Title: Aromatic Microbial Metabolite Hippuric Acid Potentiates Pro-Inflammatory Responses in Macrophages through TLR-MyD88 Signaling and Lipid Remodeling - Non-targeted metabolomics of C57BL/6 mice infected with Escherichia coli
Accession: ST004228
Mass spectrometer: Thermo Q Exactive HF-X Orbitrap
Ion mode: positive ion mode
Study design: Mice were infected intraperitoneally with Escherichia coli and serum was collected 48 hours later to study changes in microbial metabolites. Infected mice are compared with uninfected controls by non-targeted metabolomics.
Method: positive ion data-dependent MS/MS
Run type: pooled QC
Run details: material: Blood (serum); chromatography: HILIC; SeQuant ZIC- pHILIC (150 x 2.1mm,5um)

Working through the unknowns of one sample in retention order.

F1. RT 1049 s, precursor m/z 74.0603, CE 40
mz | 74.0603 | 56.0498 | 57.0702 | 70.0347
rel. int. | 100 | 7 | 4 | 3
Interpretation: Ion C3H8NO+, likely [M+H]+ of C3H7NO; structure open. The spectrum may be mixed.

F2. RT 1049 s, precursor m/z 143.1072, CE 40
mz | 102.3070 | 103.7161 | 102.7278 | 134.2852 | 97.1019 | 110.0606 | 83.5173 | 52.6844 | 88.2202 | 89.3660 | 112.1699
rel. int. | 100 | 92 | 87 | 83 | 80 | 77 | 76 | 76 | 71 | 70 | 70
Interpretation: Ion formula C8H15O2+; adduct and structure open. This scan alone may not settle the call. Some main peaks are unassigned, so the spectrum may be mixed. The spectrum may be mixed.

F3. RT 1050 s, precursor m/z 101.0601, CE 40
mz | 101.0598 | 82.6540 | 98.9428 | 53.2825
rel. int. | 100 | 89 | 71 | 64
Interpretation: Ion formula C5H9O2+; adduct and structure open. This scan alone may not settle the call. Some main peaks are unassigned, so the spectrum may be mixed.

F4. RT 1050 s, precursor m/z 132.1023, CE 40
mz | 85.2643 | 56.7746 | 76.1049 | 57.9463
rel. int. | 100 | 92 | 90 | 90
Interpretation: Ion formula C6H14NO2+; adduct and structure open. Another ion of the same compound would help confirm this. Some main peaks are unassigned, so the spectrum may be mixed.

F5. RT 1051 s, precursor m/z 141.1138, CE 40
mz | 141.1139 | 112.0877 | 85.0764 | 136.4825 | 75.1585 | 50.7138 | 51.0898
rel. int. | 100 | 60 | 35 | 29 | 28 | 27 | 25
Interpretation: Likely Methenamine, C1N2CN3CN1CN(C2)C3 or a close isomer (C6H12N4, [M+H]+). The spectrum may be mixed.

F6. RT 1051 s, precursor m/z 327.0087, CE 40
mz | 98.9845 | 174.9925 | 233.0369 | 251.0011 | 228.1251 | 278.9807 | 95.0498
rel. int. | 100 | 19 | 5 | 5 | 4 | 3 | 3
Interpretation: Tentative composition C9H19Cl3O4P+. Class: Organic phosphoric acids and derivatives.
Chance of each structure for C9H18Cl3O4P [M+H]+: Tris(1-chloro-2-propyl)phosphate, CC(CCl)OP(=O)(OC(C)CCl)OC(C)CCl (0.30); Tris(2-chloropropyl) phosphate, CC(Cl)COP(=O)(OCC(C)Cl)OCC(C)Cl (0.04); other (0.66)

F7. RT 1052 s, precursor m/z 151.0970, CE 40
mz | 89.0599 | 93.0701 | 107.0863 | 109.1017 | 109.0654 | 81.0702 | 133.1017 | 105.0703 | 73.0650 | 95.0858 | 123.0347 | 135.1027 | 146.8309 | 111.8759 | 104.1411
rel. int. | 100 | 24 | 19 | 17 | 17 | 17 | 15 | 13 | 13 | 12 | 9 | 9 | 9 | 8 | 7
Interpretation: Tentatively Triethylene glycol, OCCOCCOCCO or a related isomer (C6H14O4, [M+H]+).

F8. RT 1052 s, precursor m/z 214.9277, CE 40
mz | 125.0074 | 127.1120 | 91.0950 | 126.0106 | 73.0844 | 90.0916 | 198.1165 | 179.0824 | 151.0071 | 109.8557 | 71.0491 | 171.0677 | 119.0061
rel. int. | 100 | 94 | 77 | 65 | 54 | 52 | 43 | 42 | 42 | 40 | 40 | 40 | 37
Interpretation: Ion formula CH6KO6P2+; adduct and structure open. Another ion of the same compound would help confirm this.

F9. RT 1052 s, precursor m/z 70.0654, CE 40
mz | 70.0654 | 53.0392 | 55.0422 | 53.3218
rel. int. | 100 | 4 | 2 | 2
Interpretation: Ion formula C4H8N+; adduct and structure open. Class: Organonitrogen compounds.
Chance of each structure for C4H7N [M+H]+: 2-methylcycloprop-2-en-1-amine, CC1=CC1N (0.08); 1-methylcycloprop-2-en-1-amine, CC1(N)C=C1 (0.07); other (0.85)
Annotated peaks: m/z 53.0392 C4H5+ (loss of NH3); m/z 70.0654 C4H8N+ (precursor)

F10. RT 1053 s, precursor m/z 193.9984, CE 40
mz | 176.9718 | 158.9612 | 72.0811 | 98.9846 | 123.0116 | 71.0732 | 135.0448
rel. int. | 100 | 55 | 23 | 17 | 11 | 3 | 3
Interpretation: Likely Medronic acid, O=P(O)(O)CP(=O)(O)O (CH6O6P2, [M+NH4]+). Class: Organic phosphonic acids and derivatives.
Chance of each structure for CH6O6P2 [M+NH4]+: Medronic acid, O=P(O)(O)CP(=O)(O)O (0.80); other (0.20)
Annotated peaks: m/z 158.9612 CH5O5P2+ (loss of H2O + NH3); m/z 176.9718 CH7O6P2+ (loss of NH3)

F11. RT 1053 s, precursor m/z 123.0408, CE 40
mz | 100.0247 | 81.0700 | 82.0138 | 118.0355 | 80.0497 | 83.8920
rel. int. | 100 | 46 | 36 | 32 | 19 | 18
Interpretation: Probably not a sample metabolite as such: magnesium adduct ion, MgC4H7N2O+.

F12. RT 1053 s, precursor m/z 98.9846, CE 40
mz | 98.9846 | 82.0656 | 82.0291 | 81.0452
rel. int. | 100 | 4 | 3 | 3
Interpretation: Tentative composition H4O4P+. May be an in-source fragment.

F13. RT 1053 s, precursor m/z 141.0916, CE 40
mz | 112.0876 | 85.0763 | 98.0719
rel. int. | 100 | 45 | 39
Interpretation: Ion C8H13O2+, likely [M+H]+ of C8H12O2; structure open. The spectrum may be mixed.

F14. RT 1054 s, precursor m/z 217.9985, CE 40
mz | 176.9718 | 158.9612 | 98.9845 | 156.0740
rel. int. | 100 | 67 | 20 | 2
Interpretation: Tentative composition C3H10NO6P2+. Class: Organic phosphonic acids and derivatives.
Annotated peaks: m/z 158.9612 CH5O5P2+ (loss of C2H5NO); m/z 176.9718 CH7O6P2+ (loss of C2H3N)

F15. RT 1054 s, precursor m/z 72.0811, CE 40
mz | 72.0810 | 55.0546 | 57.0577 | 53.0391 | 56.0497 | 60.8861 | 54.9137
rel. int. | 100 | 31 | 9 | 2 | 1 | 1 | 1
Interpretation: Ion formula C4H10N+; adduct and structure open.
Annotated peaks: m/z 55.0546 C4H7+ (loss of NH3); m/z 72.0810 C4H10N+ (precursor)
